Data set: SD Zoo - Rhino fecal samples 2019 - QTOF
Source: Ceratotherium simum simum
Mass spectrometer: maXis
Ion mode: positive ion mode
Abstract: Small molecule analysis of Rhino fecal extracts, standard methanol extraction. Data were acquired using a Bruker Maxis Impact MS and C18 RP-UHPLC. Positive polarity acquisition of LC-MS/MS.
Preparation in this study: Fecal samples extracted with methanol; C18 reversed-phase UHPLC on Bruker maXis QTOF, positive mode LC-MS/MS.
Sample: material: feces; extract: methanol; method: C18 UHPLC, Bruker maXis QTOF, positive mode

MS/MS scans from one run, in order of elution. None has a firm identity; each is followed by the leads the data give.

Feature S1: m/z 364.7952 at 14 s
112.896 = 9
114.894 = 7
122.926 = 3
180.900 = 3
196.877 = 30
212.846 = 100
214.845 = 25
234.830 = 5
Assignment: Reads as inorganic or metal-containing ion. Confidence 0.80.

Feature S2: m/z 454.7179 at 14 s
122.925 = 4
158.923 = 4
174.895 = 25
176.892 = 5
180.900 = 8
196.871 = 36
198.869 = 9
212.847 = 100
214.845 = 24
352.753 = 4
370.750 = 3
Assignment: Reads as inorganic or metal-containing ion. Confidence 0.65.

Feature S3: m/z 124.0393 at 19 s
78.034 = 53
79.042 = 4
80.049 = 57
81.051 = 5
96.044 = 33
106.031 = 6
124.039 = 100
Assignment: [M+H]+ of C6H5NO2, probably nicotinic acid, O=C(O)c1cccnc1. Class: Pyridines and derivatives. Confidence 0.89.
Peaks: m/z 124.039 C6H6NO2+ precursor; m/z 96.044 C5H6NO+ (CO lost); m/z 80.049 C5H6N+ (CO2 lost); m/z 78.034 C5H4N+ (CH2O2 lost)
Possible structures for C6H5NO2 [M+H]+ (probability): nicotinic acid, O=C(O)c1cccnc1, p=0.89; none of these, p=0.11
